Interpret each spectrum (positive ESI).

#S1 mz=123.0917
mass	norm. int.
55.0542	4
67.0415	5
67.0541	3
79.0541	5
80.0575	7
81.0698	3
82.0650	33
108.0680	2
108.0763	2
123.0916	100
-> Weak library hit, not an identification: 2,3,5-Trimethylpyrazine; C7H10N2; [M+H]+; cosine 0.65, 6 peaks. Formula candidates: C7H11N2+ (75% of fragment height). If right, neutral C7H10N2, [M+H]+. Under C7H11N2+: assigned ions: 82.0650 C5H8N+, 81.0698 C6H9+, 79.0541 C6H7+, 67.0541 C5H7+, 55.0542 C4H7+. Observed at 17.4 min.

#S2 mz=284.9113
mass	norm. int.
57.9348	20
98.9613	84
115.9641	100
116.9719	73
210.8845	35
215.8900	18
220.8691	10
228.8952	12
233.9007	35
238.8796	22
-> Reads as inorganic or metal-containing ion. Observed at 17.4 min.

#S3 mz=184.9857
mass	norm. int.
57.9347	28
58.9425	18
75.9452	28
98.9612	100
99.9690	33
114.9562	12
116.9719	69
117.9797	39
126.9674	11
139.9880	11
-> Reads as inorganic or metal-containing ion. Observed at 17.4 min.

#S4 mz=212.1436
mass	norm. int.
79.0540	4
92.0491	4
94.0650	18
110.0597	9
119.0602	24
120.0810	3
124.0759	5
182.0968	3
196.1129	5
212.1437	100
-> Tentative composition C15H18N+. Observed at 17.4 min.

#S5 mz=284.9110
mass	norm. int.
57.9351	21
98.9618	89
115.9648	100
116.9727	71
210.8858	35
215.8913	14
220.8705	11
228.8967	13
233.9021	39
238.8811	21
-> Reads as inorganic or metal-containing ion. Observed at 17.5 min.

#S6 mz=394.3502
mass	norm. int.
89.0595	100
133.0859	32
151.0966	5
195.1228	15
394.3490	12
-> By mass alone: 151.0966 C6H15O4+, 133.0859 C6H13O3+, 89.0595 C4H9O2+. Observed at 17.5 min.

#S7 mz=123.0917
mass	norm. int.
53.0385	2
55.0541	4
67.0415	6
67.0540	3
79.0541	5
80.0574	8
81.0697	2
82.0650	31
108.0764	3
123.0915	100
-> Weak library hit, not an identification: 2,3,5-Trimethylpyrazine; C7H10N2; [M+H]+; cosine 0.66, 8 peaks. Formula candidates: C7H11N2+ (70% of fragment height). If right, neutral C7H10N2, [M+H]+. Under C7H11N2+: assigned ions: 82.0650 C5H8N+, 81.0697 C6H9+, 79.0541 C6H7+, 67.0540 C5H7+, 55.0541 C4H7+, 53.0385 C4H5+. Observed at 17.6 min.

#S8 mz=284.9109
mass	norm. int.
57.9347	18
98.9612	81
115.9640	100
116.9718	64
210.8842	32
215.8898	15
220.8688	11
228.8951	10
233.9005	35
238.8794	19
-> Reads as inorganic or metal-containing ion. Observed at 17.6 min.

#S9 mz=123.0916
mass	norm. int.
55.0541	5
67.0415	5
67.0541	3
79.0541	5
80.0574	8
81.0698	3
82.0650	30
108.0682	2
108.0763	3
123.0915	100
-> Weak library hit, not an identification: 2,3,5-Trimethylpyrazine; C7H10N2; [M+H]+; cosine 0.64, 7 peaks. Formula candidates: C7H11N2+ (72% of fragment height). If right, neutral C7H10N2, [M+H]+. Under C7H11N2+: main product ions: 82.0650 C5H8N+, 81.0698 C6H9+, 79.0541 C6H7+, 67.0541 C5H7+, 55.0541 C4H7+. Observed at 17.7 min.

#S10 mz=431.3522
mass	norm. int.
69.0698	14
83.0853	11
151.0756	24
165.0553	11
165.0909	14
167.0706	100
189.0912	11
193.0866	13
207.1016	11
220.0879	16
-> Ion C28H47O3+, likely [M+H]+ of C28H46O3; structure open. Observed at 17.7 min.
Fragment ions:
  207.1016 C12H15O3+
  193.0866 C11H13O3+
  189.0912 C12H13O2+
  167.0706 C9H11O3+
  165.0909 C10H13O2+
  165.0553 C9H9O3+
  151.0756 C9H11O2+
  83.0853 C6H11+
  69.0698 C5H9+
Chance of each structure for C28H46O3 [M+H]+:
  CC(=CCC1=C(O)C(C)=C(C)C(=O)C1=O)CCCC(C)CCCC(C)CCCC(C)C 0.25
  CC1=C(C)C2=C(CCC(C)(CCCC(C)CCCC(C)CCCC(C)C)O2)C(=O)C1=O 0.19
  2-hexadecyl-2,7,8-trimethyl-3,4-dihydrochromene-5,6-dione, CCCCCCCCCCCCCCCCC1(C)CCC2=C(O1)C(C)=C(C)C(=O)C2=O 0.03
  not listed 0.53

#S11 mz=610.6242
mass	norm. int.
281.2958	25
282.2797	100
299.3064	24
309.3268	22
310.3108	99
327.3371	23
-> Formula candidates: C38H80N3O2+ (100% of fragment height). If right, neutral C38H79N3O2, [M+H]+. Under C38H80N3O2+: fragment formulas: 327.3371 C20H43N2O+, 310.3108 C20H40NO+, 309.3268 C20H41N2+, 299.3064 C18H39N2O+, 282.2797 C18H36NO+, 281.2958 C18H37N2+. Observed at 17.7 min.

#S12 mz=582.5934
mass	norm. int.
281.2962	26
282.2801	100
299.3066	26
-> Tentative composition C36H76N3O2+. Observed at 17.8 min.

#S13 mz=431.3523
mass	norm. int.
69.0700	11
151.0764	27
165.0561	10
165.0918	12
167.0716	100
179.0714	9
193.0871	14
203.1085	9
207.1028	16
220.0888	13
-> Tentative composition C28H47O3+. This scan alone may not settle the call. Observed at 17.8 min.

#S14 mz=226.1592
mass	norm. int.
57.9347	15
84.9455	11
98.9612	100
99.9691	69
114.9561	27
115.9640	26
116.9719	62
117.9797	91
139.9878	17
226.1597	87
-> Unknown. Observed at 17.8 min.

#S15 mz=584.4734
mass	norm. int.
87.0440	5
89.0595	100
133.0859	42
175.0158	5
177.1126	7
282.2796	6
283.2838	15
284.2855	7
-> [M+NH4]+ of C30H62O9; a weak lead is CCCCCCCCCCCCCCOCCOCCOCCOCCOCCOCCOCCOCCO or something close to it. Observed at 17.8 min.
Fragment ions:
  282.2796 C18H36NO+
  177.1126 C8H17O4+
  133.0859 C6H13O3+
  89.0595 C4H9O2+
  87.0440 C4H7O2+
Chance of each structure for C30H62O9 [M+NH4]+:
  CCCCCCCCCCCCCCOCCOCCOCCOCCOCCOCCOCCOCCO 0.58
  CCCCCCCCCCCCOCC(C)OCC(C)OCCOCCOCCOCCOCCOCCO 0.06
  not listed 0.36

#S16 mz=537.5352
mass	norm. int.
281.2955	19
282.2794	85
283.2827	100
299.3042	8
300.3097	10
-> Ion formula C34H69N2O2+; adduct and structure open. Class: Fatty Acyls. This scan alone may not settle the call. Observed at 17.8 min.
Fragment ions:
  282.2794 C18H36NO+
  281.2955 C18H37N2+

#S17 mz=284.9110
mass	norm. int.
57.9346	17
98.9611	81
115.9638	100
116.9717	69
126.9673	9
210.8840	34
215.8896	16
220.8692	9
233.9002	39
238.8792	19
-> Reads as inorganic or metal-containing ion. Observed at 17.8 min.

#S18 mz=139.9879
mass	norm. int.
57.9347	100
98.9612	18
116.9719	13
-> Reads as inorganic or metal-containing ion. Observed at 17.9 min.

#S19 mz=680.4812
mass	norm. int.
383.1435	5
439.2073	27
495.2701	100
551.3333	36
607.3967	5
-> Ion formula C42H67NO4P+; adduct and structure open. This ion alone may not settle the call. Observed at 17.9 min.

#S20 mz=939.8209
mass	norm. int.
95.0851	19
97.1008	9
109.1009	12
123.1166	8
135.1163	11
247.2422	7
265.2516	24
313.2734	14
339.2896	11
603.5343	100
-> Tentative composition C57H111O9+. This scan alone may not settle the call. Much of the strong signal is not assigned to this ion. Observed at 17.9 min.

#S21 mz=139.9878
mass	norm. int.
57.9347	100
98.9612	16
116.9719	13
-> Reads as inorganic or metal-containing ion. Observed at 18.0 min.

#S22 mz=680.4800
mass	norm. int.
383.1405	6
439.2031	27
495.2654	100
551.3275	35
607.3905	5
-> [M+NH4]+ of C42H63O4P; a weak lead is Tris(2,4-di-tert-butylphenyl)phosphate, CC(C)(C)c1ccc(OP(=O)(Oc2ccc(C(C)(C)C)cc2C(C)(C)C)Oc2ccc(C(C)(C)C)cc2C(C)(C)C)c(C(C)(C)C)c1 or something close to it. Observed at 18.0 min.
Fragment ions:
  607.3905 C38H56O4P+ (loss of C4H11N)
  551.3275 C34H48O4P+
  495.2654 C30H40O4P+
  439.2031 C26H32O4P+
  383.1405 C22H24O4P+
Chance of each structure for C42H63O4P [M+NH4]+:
  Tris(2,4-di-tert-butylphenyl)phosphate, CC(C)(C)c1ccc(OP(=O)(Oc2ccc(C(C)(C)C)cc2C(C)(C)C)Oc2ccc(C(C)(C)C)cc2C(C)(C)C)c(C(C)(C)C)c1 0.46
  tris(3,5-ditert-butylphenyl) phosphate, CC(C)(C)c1cc(OP(=O)(Oc2cc(C(C)(C)C)cc(C(C)(C)C)c2)Oc2cc(C(C)(C)C)cc(C(C)(C)C)c2)cc(C(C)(C)C)c1 0.03
  not listed 0.51

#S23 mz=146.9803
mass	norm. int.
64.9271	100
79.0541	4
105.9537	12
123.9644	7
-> Reads as inorganic or metal-containing ion. This scan alone may not settle the call. Observed at 18.0 min.

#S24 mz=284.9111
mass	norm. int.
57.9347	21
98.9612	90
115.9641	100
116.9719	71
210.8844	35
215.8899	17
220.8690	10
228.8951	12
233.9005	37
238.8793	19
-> Reads as inorganic or metal-containing ion. Observed at 18.0 min.

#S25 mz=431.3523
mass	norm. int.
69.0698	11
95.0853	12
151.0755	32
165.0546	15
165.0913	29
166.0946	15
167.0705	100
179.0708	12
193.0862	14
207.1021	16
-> Ion C28H47O3+, likely [M+H]+ of C28H46O3; structure open. Observed at 18.0 min.
Fragment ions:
  207.1021 C12H15O3+
  193.0862 C11H13O3+
  179.0708 C10H11O3+
  167.0705 C9H11O3+
  165.0913 C10H13O2+
  165.0546 C9H9O3+
  151.0755 C9H11O2+
  95.0853 C7H11+
  69.0698 C5H9+
Chance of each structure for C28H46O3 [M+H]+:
  CC(=CCC1=C(O)C(C)=C(C)C(=O)C1=O)CCCC(C)CCCC(C)CCCC(C)C 0.25
  CC1=C(C)C2=C(CCC(C)(CCCC(C)CCCC(C)CCCC(C)C)O2)C(=O)C1=O 0.19
  2-hexadecyl-2,7,8-trimethyl-3,4-dihydrochromene-5,6-dione, CCCCCCCCCCCCCCCCC1(C)CCC2=C(O1)C(C)=C(C)C(=O)C2=O 0.03
  not listed 0.53

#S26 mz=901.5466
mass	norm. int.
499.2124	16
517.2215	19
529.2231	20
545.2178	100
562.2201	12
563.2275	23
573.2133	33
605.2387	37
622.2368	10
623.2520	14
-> Ion C55H73N4O7+, likely [M+H]+ of C55H72N4O7; structure open. Class: Tetrapyrroles and derivatives. Observed at 18.0 min.
Fragment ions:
  605.2387 C35H33N4O6+
  573.2133 C34H29N4O5+
  563.2275 C33H31N4O5+
  562.2201 C33H30N4O5+•
  545.2178 C33H29N4O4+
Chance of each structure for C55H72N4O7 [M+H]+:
  C=Cc1c(C)c2cc3nc(c4c5[nH]c(cc6nc(cc1[nH]2)C(C=O)=C6CC)c(C)c5C(=O)C4(O)C(=O)OC)C(CCC(=O)OCC=C(C)CCCC(C)CCCC(C)CCCC(C)C)C3C 0.30
  not listed 0.70

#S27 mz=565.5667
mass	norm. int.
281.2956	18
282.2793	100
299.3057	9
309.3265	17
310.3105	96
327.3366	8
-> [M+H]+ of C36H72N2O2; probably N-[2-(hexadecanoylamino)ethyl]octadecanamide, CCCCCCCCCCCCCCCCCC(=O)NCCNC(=O)CCCCCCCCCCCCCCC or a near isomer. Class: Fatty Acyls. Observed at 18.1 min.
Fragment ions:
  327.3366 C20H43N2O+
  310.3105 C20H40NO+
  309.3265 C20H41N2+
  299.3057 C18H39N2O+
  282.2793 C18H36NO+
  281.2956 C18H37N2+
Chance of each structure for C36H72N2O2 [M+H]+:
  N-[2-(hexadecanoylamino)ethyl]octadecanamide, CCCCCCCCCCCCCCCCCC(=O)NCCNC(=O)CCCCCCCCCCCCCCC 0.73
  not listed 0.27

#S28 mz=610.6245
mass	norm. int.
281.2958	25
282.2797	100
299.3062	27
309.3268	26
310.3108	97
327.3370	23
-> Tentative composition C38H80N3O2+. This ion alone may not settle the call. Observed at 18.1 min.
Fragment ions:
  327.3370 C20H43N2O+
  310.3108 C20H40NO+
  309.3268 C20H41N2+
  299.3062 C18H39N2O+
  282.2797 C18H36NO+
  281.2958 C18H37N2+

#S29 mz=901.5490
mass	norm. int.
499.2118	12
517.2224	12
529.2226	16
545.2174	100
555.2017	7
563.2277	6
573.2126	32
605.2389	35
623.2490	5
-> Ion C55H73N4O7+, likely [M+H]+ of C55H72N4O7; structure open. Class: Tetrapyrroles and derivatives. Observed at 18.1 min.
Fragment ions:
  623.2490 C35H35N4O7+
  605.2389 C35H33N4O6+
  573.2126 C34H29N4O5+
  563.2277 C33H31N4O5+
  545.2174 C33H29N4O4+
Chance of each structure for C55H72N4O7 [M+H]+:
  C=Cc1c(C)c2cc3nc(c4c5[nH]c(cc6nc(cc1[nH]2)C(C=O)=C6CC)c(C)c5C(=O)C4(O)C(=O)OC)C(CCC(=O)OCC=C(C)CCCC(C)CCCC(C)CCCC(C)C)C3C 0.30
  not listed 0.70

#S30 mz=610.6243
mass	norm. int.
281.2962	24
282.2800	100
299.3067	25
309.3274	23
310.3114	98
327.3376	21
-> Tentative composition C38H80N3O2+. This ion alone may not settle the call. Observed at 18.1 min.

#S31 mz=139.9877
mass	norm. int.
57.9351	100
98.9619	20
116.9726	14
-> Reads as inorganic or metal-containing ion. Observed at 18.1 min.

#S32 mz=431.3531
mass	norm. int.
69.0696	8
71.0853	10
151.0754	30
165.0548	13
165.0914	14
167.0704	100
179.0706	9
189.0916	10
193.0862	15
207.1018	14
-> Ion C28H47O3+, likely [M+H]+ of C28H46O3; structure open. Observed at 18.1 min.
Fragment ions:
  207.1018 C12H15O3+
  193.0862 C11H13O3+
  189.0916 C12H13O2+
  179.0706 C10H11O3+
  167.0704 C9H11O3+
  165.0914 C10H13O2+
  165.0548 C9H9O3+
  151.0754 C9H11O2+
  71.0853 C5H11+
  69.0696 C5H9+
Chance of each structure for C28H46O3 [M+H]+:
  CC(=CCC1=C(O)C(C)=C(C)C(=O)C1=O)CCCC(C)CCCC(C)CCCC(C)C 0.25
  CC1=C(C)C2=C(CCC(C)(CCCC(C)CCCC(C)CCCC(C)C)O2)C(=O)C1=O 0.19
  2-hexadecyl-2,7,8-trimethyl-3,4-dihydrochromene-5,6-dione, CCCCCCCCCCCCCCCCC1(C)CCC2=C(O1)C(C)=C(C)C(=O)C2=O 0.03
  not listed 0.53

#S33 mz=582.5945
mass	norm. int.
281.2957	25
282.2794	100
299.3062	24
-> [M+NH4]+ of C36H72N2O2; a weak lead is N-[2-(hexadecanoylamino)ethyl]octadecanamide, CCCCCCCCCCCCCCCCCC(=O)NCCNC(=O)CCCCCCCCCCCCCCC or something close to it. Observed at 18.2 min.
Fragment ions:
  299.3062 C18H39N2O+
  282.2794 C18H36NO+
  281.2957 C18H37N2+
Chance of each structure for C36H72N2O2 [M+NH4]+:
  N-[2-(hexadecanoylamino)ethyl]octadecanamide, CCCCCCCCCCCCCCCCCC(=O)NCCNC(=O)CCCCCCCCCCCCCCC 0.38
  not listed 0.62

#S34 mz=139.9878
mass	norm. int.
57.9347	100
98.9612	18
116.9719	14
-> Reads as inorganic or metal-containing ion. Observed at 18.2 min.

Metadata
Source: Piper
Mass spectrometer: Orbitrap ID-X
Preparation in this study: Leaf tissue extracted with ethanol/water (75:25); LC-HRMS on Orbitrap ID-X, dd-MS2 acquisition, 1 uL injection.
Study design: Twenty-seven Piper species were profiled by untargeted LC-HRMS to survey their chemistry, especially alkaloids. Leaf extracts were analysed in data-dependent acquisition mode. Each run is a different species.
Material: leaf
Method: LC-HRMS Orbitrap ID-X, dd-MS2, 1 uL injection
Extract: ethanol/water 75:25
Data set: Piper Plants LC-HRMS Screening
